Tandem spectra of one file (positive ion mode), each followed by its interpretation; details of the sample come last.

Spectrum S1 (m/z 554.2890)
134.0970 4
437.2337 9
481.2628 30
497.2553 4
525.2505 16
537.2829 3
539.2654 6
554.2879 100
Tentative formulas, best first: C35H40NO5+ (score 0.33, explains 91%); C27H44N3O7S+ (score 0.10, explains 91%). By mass alone: 134.0970 C9H12N+. Retention 339 s.

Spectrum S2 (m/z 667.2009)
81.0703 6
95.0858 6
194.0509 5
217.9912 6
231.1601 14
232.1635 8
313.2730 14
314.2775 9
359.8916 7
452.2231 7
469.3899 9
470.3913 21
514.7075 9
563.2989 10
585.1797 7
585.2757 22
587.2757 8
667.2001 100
By mass alone: 95.0858 C7H11+, 81.0703 C6H9+. Retention 382 s.

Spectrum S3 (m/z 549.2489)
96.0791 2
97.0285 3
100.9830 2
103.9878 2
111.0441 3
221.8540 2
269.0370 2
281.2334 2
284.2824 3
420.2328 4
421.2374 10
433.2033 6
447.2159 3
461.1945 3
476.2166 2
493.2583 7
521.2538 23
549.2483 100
Mass differences fit CO to 521.2538. By mass alone: 111.0441 C6H7O2+, 97.0285 C5H5O2+. Retention 408 s.

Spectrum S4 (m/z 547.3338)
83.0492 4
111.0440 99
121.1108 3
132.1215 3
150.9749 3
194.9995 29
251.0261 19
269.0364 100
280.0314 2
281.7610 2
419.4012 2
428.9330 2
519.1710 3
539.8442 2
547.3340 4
Tentative formulas, best first: C35H48O3P+ (score 0.34, explains 73%). By mass alone: 111.0440 C6H7O2+. Retention 452 s.

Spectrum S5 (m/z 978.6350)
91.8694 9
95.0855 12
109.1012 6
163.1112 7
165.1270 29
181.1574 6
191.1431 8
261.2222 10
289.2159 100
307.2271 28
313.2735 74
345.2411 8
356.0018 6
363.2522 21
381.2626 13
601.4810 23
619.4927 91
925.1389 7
By mass alone: 109.1012 C8H13+, 95.0855 C7H11+. Retention 472 s.

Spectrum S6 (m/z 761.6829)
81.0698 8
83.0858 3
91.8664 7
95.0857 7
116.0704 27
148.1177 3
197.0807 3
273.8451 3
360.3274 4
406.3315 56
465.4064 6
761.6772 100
By mass alone: 116.0704 C5H10NO2+, 95.0857 C7H11+, 81.0698 C6H9+. Retention 689 s.

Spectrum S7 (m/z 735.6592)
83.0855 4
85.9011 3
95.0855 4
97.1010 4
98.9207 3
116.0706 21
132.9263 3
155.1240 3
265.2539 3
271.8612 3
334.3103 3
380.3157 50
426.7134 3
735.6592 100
Tentative formulas, best first: C45H87N2O5+ (score 0.11, explains 61%). By mass alone: 116.0706 C5H10NO2+, 97.1010 C7H13+, 83.0855 C6H11+. Retention 689 s.

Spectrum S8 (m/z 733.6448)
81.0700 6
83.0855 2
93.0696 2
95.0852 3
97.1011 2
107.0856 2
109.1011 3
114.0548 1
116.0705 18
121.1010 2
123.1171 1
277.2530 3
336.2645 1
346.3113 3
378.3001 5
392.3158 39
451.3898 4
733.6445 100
Ion formula probably C45H85N2O5+. Retention 717 s.

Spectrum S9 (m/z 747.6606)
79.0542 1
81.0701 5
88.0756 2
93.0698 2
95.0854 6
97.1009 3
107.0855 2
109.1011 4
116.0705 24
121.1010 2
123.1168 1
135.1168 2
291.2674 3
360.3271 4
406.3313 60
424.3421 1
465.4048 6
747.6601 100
Tentative formulas, best first: C46H87N2O5+ (score 0.41, explains 100%). By mass alone: 116.0705 C5H10NO2+, 95.0854 C7H11+, 81.0701 C6H9+. Retention 749 s.

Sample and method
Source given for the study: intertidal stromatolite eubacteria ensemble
Instrument: Q Exactive
Preparation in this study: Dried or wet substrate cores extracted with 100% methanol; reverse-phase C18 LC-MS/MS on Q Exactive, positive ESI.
Time: day 2
Method: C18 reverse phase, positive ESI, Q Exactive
Extract: methanol (100%)
Core depth: middle
Material: stromatolite substrate core
Setting: Middle of pool
Project: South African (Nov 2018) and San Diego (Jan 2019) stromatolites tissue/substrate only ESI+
